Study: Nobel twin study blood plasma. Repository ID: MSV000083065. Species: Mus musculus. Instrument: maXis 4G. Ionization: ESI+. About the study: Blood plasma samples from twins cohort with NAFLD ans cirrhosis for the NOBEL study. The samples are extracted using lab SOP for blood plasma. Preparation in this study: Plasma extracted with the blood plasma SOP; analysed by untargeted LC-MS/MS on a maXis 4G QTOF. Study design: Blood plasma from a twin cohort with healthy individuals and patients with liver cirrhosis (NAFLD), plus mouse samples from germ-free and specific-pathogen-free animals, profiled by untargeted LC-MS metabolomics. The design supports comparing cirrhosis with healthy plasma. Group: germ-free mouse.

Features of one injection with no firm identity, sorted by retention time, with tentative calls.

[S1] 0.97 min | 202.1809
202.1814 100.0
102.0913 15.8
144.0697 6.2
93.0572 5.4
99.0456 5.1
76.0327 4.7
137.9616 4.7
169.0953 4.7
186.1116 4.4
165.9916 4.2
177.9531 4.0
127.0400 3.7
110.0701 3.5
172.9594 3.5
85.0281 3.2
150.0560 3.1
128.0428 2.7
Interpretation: The ion is C11H24NO2+. This scan alone may not settle the call.

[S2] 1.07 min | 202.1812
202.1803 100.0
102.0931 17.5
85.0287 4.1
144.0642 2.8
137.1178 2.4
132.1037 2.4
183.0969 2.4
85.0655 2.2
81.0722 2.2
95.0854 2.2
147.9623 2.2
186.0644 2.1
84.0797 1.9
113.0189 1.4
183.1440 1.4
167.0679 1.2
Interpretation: Best ion formula, uncertain: C11H24NO2+.

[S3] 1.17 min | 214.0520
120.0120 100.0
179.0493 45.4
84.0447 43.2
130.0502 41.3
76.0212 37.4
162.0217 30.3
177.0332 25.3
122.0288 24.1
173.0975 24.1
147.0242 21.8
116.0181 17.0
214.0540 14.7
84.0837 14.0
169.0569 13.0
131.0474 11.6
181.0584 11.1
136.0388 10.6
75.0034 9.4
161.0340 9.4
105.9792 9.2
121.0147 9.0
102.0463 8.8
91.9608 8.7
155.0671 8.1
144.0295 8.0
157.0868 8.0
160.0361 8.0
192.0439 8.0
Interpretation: Low-mass fragments fit 130.0502 C5H8NO3+, 84.0447 C4H6NO+. Often a marker: 84.0447 (glutamate or glutamine fragment); isomers are possible.

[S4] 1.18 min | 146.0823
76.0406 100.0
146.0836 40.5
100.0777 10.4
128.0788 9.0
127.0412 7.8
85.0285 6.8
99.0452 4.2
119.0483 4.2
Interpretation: Tentatively N-Isobutyrylglycine, CC(C)C(=O)NCC(=O)O or a related isomer (C6H11NO3, [M+H]+). Confidence 0.50.
Structure candidates for C6H11NO3 [M+H]+, most likely first: N-Isobutyrylglycine, CC(C)C(=O)NCC(=O)O (0.43); not listed (0.57)
Peaks: 146.0836 = precursor; 99.0452 = C5H7O2+ (loss of CH5NO); 85.0285 = C4H5O2+ (loss of C2H7NO); 76.0406 = C2H6NO2+ (loss of C4H6O)

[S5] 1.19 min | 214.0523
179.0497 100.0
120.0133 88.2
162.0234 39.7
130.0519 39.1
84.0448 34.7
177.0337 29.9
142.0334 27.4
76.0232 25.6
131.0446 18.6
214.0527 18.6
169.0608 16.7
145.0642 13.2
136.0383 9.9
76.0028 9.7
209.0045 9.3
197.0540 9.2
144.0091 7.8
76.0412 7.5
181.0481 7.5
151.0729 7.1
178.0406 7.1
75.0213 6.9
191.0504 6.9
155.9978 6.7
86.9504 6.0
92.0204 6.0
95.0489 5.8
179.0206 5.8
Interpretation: Low-mass fragments fit 84.0448 C4H6NO+. Often a marker: 84.0448 (glutamate or glutamine fragment); isomers are possible.

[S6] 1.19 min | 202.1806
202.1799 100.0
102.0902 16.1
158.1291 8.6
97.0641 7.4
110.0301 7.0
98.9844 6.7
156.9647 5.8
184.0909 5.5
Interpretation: Best ion formula, uncertain: C11H24NO2+.

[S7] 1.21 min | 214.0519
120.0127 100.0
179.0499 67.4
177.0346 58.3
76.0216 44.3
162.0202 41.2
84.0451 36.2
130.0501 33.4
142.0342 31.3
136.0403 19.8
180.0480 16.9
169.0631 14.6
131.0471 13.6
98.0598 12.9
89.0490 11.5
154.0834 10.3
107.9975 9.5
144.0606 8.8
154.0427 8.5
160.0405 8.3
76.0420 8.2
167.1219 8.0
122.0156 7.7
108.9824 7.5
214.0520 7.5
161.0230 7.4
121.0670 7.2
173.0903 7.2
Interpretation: Low-mass fragments fit 130.0501 C5H8NO3+, 84.0451 C4H6NO+. Often a marker: 84.0451 (glutamate or glutamine fragment); isomers are possible.

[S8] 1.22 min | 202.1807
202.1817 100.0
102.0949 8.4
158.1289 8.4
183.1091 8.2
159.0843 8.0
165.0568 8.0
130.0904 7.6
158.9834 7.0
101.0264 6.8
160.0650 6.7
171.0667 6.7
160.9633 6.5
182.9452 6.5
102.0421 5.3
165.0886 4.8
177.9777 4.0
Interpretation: Best ion formula, uncertain: C11H24NO2+. This scan alone may not settle the call.

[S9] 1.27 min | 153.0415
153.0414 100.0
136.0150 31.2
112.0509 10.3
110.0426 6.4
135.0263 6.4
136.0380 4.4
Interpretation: Tentatively Oxypurinol, O=c1nc2[nH][nH]cc-2c(=O)[nH]1 or a related isomer (C5H4N4O2, [M+H]+). Confidence 0.61.
Structure candidates for C5H4N4O2 [M+H]+, most likely first: Oxypurinol, O=c1nc2[nH][nH]cc-2c(=O)[nH]1 (0.49); not listed (0.51)
Peaks: 153.0414 = precursor; 136.0380 = C5H4N4O+•

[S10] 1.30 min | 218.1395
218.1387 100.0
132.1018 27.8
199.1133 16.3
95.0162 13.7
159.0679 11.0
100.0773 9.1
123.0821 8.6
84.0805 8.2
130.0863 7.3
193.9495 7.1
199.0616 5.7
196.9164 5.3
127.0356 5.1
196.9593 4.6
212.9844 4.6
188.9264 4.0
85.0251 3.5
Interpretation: Best ion formula, uncertain: C10H20NO4+. This scan alone may not settle the call.

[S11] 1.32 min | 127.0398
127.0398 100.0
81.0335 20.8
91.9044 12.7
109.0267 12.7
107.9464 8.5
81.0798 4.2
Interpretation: Best ion formula, uncertain: C6H7O3+. This scan alone may not settle the call.

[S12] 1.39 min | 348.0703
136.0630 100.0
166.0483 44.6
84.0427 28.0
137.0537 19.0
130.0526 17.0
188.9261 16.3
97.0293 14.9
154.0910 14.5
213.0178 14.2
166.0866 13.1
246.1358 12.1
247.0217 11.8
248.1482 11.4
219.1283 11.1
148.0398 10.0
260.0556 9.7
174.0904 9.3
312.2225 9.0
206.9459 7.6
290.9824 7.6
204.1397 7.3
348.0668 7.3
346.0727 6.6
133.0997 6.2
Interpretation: Tentatively adenosine 5'-monophosphate, Nc1ncnc2c1ncn2C1OC(COP(=O)(O)O)C(O)C1O or a related isomer (C10H14N5O7P, [M+H]+). Confidence 0.57.
Structure candidates, most likely first: adenosine 5'-monophosphate, Nc1ncnc2c1ncn2C1OC(COP(=O)(O)O)C(O)C1O as [M+H]+ (0.23); 2'-Adenylic acid, Nc1ncnc2c1ncn2C1OC(CO)C(O)C1OP(=O)(O)O as [M+H]+ (0.09); 3'-AMP, Nc1ncnc2c1ncn2C1OC(CO)C(OP(=O)(O)O)C1O as [M+H]+ (0.05); Alpha-adenosine monophosphate, Nc1ncnc2ncn(C3OC(COP(=O)(O)O)C(O)C3O)c12 as [M+H]+ (0.04); Nc1ncnc2c1ncn2C1OC(CO[P+](O)(O)O)C(O)C1O as [M]+ (0.04); not listed (0.55)
Peaks: 260.0556 = C7H11N5O4P+ (loss of C3H4O3); 206.9459 = C3N2O7P+; 136.0630 = C5H6N5+; 97.0293 = C5H5O2+

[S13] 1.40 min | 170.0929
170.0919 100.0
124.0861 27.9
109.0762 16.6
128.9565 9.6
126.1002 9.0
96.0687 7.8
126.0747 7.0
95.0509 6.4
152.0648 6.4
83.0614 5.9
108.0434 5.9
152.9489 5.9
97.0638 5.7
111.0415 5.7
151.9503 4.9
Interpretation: The ion is C7H12N3O2+.

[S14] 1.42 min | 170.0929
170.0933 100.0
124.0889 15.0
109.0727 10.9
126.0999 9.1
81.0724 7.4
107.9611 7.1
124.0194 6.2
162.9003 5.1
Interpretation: The ion is C7H12N3O2+.

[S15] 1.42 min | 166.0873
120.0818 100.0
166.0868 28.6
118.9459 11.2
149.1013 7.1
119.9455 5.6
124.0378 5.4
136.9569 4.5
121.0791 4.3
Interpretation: Ion C9H12NO2+, likely [M+H]+ of C9H11NO2; structure open. This scan alone may not settle the call. Confidence 0.79.
Structure candidates for C9H11NO2 [M+H]+, most likely first: Atrolactamide, CC(O)(C(N)=O)c1ccccc1 (0.16); Phenylalanine, NC(Cc1ccccc1)C(=O)O (0.03); not listed (0.81)
Peaks: 166.0868 = precursor; 120.0818 = C8H10N+ (loss of CH2O2)

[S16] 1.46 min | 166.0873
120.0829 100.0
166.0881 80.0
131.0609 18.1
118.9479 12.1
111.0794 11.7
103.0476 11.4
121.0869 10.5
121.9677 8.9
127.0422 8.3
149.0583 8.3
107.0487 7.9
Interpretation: Losses from the precursor: CH2O2 to 120.0829.

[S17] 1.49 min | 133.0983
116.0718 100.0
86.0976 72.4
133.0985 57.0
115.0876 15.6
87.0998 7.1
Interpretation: Ion C5H13N2O2+, likely [M+H]+ of C5H12N2O2; structure open. Confidence 0.81.
Peaks: 133.0985 = precursor; 116.0718 = C5H10NO2+ (loss of NH3); 115.0876 = C5H11N2O+ (loss of H2O)

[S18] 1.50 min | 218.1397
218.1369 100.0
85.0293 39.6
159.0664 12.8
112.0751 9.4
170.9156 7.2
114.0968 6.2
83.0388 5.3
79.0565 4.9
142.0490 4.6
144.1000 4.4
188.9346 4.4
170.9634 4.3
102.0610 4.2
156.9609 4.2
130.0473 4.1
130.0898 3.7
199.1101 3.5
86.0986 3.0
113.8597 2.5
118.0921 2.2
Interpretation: Losses from the precursor: C3H9N to 159.0664. Low-mass fragments fit 85.0293 C4H5O2+.

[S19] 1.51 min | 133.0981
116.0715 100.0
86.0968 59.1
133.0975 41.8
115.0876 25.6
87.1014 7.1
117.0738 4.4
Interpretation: Ion C5H13N2O2+, likely [M+H]+ of C5H12N2O2; structure open. Confidence 0.81.
Peaks: 133.0975 = precursor; 116.0715 = C5H10NO2+ (loss of NH3); 115.0876 = C5H11N2O+ (loss of H2O)
